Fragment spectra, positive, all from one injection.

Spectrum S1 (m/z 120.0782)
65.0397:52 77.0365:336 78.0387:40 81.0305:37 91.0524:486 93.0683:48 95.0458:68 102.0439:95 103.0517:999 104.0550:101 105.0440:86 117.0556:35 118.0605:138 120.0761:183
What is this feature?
Neutral losses: NH3 to 103.0517. Ranked ion formulas (unconfirmed): C6H11NNa+ (score 0.21, explains 74%). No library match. tR 30 s.

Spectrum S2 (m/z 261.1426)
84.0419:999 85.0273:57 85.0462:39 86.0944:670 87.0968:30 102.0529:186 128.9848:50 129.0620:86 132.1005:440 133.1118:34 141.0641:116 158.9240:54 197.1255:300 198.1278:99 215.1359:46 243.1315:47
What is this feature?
Ion C11H21N2O5+, likely [M+H]+ of C11H20N2O5; structure open. Class: Carboxylic acids and derivatives. Estimated probability 0.99. tR 42 s.
Candidates for C11H20N2O5 [M+H]+, with the chance of each: Glu-Leu, CC(C)CC(NC(=O)C(N)CCC(=O)O)C(=O)O (0.35); not listed (0.65)
Peak assignments: 85.0273: C4H5O2+; 86.0944: C5H12N+; 102.0529: C4H8NO2+; 132.1005: C6H14NO2+; 141.0641: C6H9N2O2+; 197.1255: C10H17N2O2+ loss of CH2O2 + H2O; 215.1359: C10H19N2O3+ loss of CH2O2; 243.1315: C11H19N2O4+ loss of H2O

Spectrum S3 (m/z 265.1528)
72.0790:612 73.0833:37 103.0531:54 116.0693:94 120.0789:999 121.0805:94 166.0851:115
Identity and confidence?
Ion C14H21N2O3+, likely [M+H]+ of C14H20N2O3; structure open. Class: Carboxylic acids and derivatives. Estimated probability 1.00. tR 131 s.
Candidates for C14H20N2O3 [M+H]+, with the chance of each: Valylphenylalanine, CC(C)C(N)C(=O)NC(Cc1ccccc1)C(=O)O (0.10); not listed (0.90)
Peak assignments: 72.0790: C4H10N+; 103.0531: C8H7+; 116.0693: C5H10NO2+; 120.0789: C8H10N+; 166.0851: C9H12NO2+ loss of C5H9NO

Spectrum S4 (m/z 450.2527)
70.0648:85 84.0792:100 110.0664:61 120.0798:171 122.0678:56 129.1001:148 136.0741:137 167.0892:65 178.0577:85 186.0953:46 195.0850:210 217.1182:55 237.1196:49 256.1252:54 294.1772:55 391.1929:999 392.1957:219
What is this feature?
Small ions: 84.0792 C5H10N+, 70.0648 C4H8N+. No confident formula. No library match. tR 160 s.

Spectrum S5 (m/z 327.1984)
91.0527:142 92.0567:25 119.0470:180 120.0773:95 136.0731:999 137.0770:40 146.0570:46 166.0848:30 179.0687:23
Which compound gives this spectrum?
Tentatively heptaethylene glycol, OCCOCCOCCOCCOCCOCCOCCO (C14H30O8, [M+H]+). A better scan would help confirm this. Estimated probability 0.69. tR 160 s.
Candidates for C14H30O8 [M+H]+, with the chance of each: heptaethylene glycol, OCCOCCOCCOCCOCCOCCOCCO (0.69); not listed (0.31)
Peak assignments: 91.0527: C7H7+; 119.0470: C8H7O+

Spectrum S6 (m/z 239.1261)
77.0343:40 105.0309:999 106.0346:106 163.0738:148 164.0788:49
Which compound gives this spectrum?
Best ion formula, uncertain: C13H19O4+. A better scan would help confirm this. Some main peaks are unassigned, so the spectrum may be mixed. tR 277 s.

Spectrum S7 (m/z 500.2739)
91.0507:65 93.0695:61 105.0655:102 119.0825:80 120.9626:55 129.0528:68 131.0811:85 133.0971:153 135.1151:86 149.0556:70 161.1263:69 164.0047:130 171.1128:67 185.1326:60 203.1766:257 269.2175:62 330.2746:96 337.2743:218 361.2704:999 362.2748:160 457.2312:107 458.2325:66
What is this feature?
Likely the lipid LPE 18:2 (C23H44NO7P, [M+Na]+). A better scan would help confirm this. Estimated probability 0.80. tR 371 s.
Peak assignments: 93.0695: C7H9+; 149.0556: C7H10NaO2+; 185.1326: C14H17+; 337.2743: C21H37O3+; 361.2704: C21H38NaO3+; 457.2312: C21H39NaO7P+ loss of C2H5N

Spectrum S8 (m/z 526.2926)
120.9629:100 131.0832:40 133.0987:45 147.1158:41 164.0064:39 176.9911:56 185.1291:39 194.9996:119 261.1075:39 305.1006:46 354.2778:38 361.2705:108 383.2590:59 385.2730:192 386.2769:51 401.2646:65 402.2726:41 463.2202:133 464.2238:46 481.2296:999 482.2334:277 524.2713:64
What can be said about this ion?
Tentatively the lipid LPE 20:3 (C25H46NO7P, [M+Na]+). Another ion of the same compound would help confirm this. Estimated probability 0.61. tR 377 s.
Peak assignments: 147.1158: C11H15+; 176.9911: C3H7NaO5P+; 481.2296: C23H39NaO7P+ loss of C2H7N

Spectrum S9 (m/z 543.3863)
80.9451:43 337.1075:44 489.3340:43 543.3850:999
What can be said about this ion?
Best ion formula, uncertain: C28H56NaO8+. Another ion of the same compound would help confirm this. tR 506 s.

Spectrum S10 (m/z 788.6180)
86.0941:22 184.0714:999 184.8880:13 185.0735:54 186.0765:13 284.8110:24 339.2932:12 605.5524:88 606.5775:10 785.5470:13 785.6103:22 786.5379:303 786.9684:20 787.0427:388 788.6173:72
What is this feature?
Tentatively the lipid SM 38:3;O3 (C43H83N2O7P, [M+NH4]+). Estimated probability 0.50. tR 577 s.

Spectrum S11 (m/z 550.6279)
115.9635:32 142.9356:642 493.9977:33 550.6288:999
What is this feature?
Reads as inorganic or metal-containing ion. Estimated probability 0.80. tR 617 s.

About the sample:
Organism: Homo sapiens
MS platform: maXis
Sample metadata: treatment: before probiotic supplement; method: C18 RP-UHPLC, positive, Bruker maXis Impact; material: vaginal swab; clinical group: pregnant
Study: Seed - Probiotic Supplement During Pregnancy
